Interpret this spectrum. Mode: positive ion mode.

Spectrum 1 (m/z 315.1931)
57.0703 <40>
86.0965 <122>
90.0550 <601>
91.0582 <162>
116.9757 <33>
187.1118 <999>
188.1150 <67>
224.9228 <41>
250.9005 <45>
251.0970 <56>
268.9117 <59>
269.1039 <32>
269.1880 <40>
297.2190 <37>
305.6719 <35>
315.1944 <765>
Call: Low-mass fragments fit 90.0550 C3H8NO2+, 86.0965 C5H12N+. It comes off at 6.9 min.

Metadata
Study organism: Mammalia
MS platform: Q Exactive
Study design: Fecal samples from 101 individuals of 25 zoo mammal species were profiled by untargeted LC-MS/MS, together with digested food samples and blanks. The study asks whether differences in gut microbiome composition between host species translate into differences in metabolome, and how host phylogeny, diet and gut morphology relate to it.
Run details: material: in vitro digested food; method: LC-MS/MS, Q Exactive, DDA; extract: 50% methanol
Study: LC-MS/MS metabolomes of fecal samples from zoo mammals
Keywords: Feces
